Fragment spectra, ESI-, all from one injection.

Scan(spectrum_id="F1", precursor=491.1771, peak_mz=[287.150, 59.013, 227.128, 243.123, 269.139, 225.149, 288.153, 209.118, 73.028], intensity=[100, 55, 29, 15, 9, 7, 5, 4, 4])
Fragment formulas: 287.150 C14H23O6-, 269.139 C14H21O5-, 243.123 C12H19O5-, 227.128 C12H19O4-, 225.149 C13H21O3-, 209.118 C12H17O3-. Tentative composition C21H31O13-. Collision energy 27.5.

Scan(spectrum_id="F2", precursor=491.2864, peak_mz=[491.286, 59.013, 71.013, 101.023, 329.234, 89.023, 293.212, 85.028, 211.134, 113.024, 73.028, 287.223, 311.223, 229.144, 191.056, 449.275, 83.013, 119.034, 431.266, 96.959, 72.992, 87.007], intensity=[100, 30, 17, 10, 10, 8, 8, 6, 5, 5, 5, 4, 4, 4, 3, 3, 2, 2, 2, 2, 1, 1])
Losses from the precursor: C6H10O5 to 329.234, C6H12O6 to 311.223. Candidate ion formulas, none certain: C25H39N4O6- (93% of fragment height). Collision energy 27.5.

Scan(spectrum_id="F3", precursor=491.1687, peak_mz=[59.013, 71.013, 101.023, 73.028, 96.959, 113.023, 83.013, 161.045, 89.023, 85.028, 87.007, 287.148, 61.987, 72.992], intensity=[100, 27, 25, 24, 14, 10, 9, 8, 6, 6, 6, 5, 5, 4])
Not annotated. Collision energy 27.5.

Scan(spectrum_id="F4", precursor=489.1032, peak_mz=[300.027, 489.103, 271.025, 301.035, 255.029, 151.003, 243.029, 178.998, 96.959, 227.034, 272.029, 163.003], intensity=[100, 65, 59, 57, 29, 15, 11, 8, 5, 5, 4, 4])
Composition C23H21O12-; not identified further. Collision energy 27.5.

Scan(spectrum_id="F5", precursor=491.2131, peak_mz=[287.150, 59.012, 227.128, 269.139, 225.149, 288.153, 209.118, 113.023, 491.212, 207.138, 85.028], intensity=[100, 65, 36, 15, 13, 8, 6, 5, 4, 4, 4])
Likely formula C22H36O12 ([M-H]-, ion C22H35O12-). Collision energy 27.5.

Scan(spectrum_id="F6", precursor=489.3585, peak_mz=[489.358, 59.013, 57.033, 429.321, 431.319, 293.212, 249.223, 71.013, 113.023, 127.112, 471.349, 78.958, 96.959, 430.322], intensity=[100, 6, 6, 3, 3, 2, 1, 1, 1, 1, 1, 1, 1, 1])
Assigned ions: 471.349 C30H47O4-, 431.319 C27H43O4-, 293.212 C18H29O3-, 249.223 C17H29O-. Composition C30H49O5-; not identified further. Collision energy 27.5.

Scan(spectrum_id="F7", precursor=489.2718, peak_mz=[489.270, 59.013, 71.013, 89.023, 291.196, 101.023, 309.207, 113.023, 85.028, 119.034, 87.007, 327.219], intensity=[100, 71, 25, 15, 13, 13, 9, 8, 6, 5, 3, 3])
Candidate ion formulas, none certain: C25H37N4O6- (94% of fragment height). Collision energy 27.5.

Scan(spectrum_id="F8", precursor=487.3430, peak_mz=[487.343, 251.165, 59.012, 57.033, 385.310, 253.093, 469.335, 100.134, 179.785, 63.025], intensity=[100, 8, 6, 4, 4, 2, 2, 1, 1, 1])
Losses from the precursor: H2O to 469.335. Composition C30H47O5-; not identified further. Collision energy 27.5.

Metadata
Species named by the depositors: Taraxacum mongolicum
Mass spectrometer: Q Exactive
Dataset: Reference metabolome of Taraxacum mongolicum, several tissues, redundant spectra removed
